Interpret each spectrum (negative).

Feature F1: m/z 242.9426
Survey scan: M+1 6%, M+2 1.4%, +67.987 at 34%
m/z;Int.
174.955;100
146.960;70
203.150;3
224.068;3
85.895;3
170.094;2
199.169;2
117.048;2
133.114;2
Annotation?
Reads as inorganic or metal-containing ion. Estimated probability 0.65. Observed at 624 s. Collision energy 30.

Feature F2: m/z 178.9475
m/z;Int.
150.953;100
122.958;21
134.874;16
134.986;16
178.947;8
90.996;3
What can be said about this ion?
Reads as inorganic or metal-containing ion. This scan alone may not settle the call. Estimated probability 0.78. Observed at 625 s. Collision energy 30.

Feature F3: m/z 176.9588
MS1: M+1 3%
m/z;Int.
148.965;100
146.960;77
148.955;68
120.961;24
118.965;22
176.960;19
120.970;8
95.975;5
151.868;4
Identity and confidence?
Reads as inorganic or metal-containing ion. Estimated probability 0.80. Observed at 626 s. Collision energy 30.

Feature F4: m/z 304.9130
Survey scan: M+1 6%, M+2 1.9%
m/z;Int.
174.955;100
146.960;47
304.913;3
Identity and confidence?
Reads as inorganic or metal-containing ion. This scan alone may not settle the call. Estimated probability 0.78. Observed at 627 s. Collision energy 30.

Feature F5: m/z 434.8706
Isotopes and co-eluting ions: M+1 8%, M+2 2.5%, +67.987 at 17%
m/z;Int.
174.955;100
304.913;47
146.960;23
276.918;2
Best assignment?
Reads as inorganic or metal-containing ion. Estimated probability 0.80. Observed at 628 s. Collision energy 30.

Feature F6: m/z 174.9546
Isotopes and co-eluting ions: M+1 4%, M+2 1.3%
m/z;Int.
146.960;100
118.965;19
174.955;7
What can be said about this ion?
Likely calcium adduct ion: CaC3H3O6-. This scan alone may not settle the call. Estimated probability 0.87. Observed at 628 s. Collision energy 30.

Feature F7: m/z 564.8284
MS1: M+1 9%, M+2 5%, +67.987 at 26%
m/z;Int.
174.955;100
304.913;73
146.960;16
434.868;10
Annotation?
Reads as inorganic or metal-containing ion. Estimated probability 0.80. Observed at 629 s. Collision energy 30.

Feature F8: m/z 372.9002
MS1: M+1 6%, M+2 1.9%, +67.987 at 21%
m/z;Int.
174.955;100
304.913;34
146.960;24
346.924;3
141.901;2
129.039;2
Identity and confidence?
Reads as inorganic or metal-containing ion. Estimated probability 0.80. Observed at 634 s. Collision energy 30.

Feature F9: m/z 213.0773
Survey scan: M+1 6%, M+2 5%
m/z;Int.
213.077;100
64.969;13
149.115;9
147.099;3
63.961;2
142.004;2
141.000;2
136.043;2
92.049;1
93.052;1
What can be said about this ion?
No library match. Formula candidates: C7H17O5S- (69% of fragment height). Observed at 636 s. Collision energy 30.

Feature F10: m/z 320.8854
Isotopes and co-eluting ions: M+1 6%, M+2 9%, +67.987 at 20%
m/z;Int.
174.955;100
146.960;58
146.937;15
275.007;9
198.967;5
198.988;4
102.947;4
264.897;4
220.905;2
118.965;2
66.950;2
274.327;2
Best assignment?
Reads as inorganic or metal-containing ion. Estimated probability 0.80. Observed at 645 s. Collision energy 30.

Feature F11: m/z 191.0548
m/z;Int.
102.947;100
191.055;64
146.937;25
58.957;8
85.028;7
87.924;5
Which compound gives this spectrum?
Composition C7H11O6-; not identified further. This scan alone may not settle the call. Much of the strong signal is not assigned to this ion. The spectrum may be mixed. Observed at 651 s. Collision energy 30.

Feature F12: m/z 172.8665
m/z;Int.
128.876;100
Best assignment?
Reads as inorganic or metal-containing ion. This scan alone may not settle the call. Estimated probability 0.78. Observed at 672 s. Collision energy 30.

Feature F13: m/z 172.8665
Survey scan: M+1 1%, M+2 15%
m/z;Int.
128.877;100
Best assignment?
Reads as inorganic or metal-containing ion. This scan alone may not settle the call. Estimated probability 0.78. Observed at 682 s. Collision energy 30.

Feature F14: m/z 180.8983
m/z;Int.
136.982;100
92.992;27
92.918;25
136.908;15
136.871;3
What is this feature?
Reads as inorganic or metal-containing ion. Estimated probability 0.80. The spectrum may be mixed. Observed at 698 s. Collision energy 30.

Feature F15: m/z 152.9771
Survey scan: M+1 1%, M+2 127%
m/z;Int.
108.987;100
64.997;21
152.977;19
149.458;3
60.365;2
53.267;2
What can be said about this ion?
Reads as inorganic or metal-containing ion. Estimated probability 0.80. Observed at 700 s. Collision energy 30.

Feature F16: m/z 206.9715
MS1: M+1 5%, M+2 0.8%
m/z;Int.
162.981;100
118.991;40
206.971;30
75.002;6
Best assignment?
C4F5O4-; most likely C4HF5O4 as [M-H]-. No structure assigned. This scan alone may not settle the call. Estimated probability 0.70. Observed at 702 s. Collision energy 30.
Assigned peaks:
- 206.971: C4F5O4- (precursor)
- 162.981: C3F5O2- (CO2 lost)
- 118.991: C2F5- (C2O4 lost)

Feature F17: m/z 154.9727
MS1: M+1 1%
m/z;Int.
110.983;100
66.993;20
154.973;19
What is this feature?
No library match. Formula candidates: C3H4ClO5- (80% of fragment height). Mass differences fit CO2 to 110.983. Observed at 703 s. Collision energy 30.

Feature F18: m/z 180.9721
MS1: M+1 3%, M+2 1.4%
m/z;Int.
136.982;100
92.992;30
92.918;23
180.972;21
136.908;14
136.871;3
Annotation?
Reads as inorganic or metal-containing ion. Estimated probability 0.80. Observed at 704 s. Collision energy 30.

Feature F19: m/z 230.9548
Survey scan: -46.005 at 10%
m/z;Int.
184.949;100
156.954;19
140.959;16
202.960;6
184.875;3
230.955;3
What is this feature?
Reads as inorganic or metal-containing ion. Estimated probability 0.80. Observed at 704 s. Collision energy 30.

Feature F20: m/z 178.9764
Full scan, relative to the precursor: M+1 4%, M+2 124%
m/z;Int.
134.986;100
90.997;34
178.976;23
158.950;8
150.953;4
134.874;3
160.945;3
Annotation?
Reads as inorganic or metal-containing ion. Estimated probability 0.80. Observed at 705 s. Collision energy 30.

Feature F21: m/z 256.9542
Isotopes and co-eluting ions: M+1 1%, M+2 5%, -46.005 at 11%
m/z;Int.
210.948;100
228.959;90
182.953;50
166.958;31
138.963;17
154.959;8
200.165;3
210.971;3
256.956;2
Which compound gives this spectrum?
Reads as inorganic or metal-containing ion. Estimated probability 0.80. Observed at 707 s. Collision energy 30.

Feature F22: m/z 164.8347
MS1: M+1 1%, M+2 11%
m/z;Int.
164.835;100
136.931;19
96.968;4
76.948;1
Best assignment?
Reads as inorganic or metal-containing ion. This scan alone may not settle the call. Estimated probability 0.78. Observed at 716 s. Collision energy 30.

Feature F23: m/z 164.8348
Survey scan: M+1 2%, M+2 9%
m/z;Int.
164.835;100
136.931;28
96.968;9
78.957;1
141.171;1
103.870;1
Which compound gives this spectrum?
Reads as inorganic or metal-containing ion. Estimated probability 0.80. Observed at 744 s. Collision energy 30.

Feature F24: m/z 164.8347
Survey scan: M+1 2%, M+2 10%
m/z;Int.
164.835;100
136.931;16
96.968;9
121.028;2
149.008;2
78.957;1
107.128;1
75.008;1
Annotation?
Reads as inorganic or metal-containing ion. Estimated probability 0.80. Observed at 792 s. Collision energy 30.

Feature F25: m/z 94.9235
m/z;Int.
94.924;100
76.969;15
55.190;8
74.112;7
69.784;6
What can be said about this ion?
Reads as inorganic or metal-containing ion. This scan alone may not settle the call. Estimated probability 0.76. Observed at 829 s. Collision energy 30.

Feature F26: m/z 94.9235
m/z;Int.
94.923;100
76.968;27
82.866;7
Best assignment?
Reads as inorganic or metal-containing ion. This scan alone may not settle the call. Estimated probability 0.77. Observed at 857 s. Collision energy 30.

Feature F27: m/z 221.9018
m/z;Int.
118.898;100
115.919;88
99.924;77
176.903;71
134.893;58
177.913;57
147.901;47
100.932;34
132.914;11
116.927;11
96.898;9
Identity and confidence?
Reads as inorganic or metal-containing ion. Estimated probability 0.80. Observed at 857 s. Collision energy 30.

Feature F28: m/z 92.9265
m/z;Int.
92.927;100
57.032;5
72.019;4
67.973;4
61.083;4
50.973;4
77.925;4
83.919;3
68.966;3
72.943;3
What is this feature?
Reads as inorganic or metal-containing ion. Estimated probability 0.65. Observed at 866 s. Collision energy 30.

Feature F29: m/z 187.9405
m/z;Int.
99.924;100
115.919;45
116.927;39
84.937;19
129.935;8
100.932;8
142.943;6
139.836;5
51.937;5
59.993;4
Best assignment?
Reads as inorganic or metal-containing ion. Estimated probability 0.80. Observed at 884 s. Collision energy 30.

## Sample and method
Sample origin: Homo sapiens
MS platform: Thermo Q Exactive Plus Orbitrap
Material: jejunum lumen supernatant
Time: time point 19
Method: HILIC, negative mode
Sample metadata: factor: Time point 19
Dataset: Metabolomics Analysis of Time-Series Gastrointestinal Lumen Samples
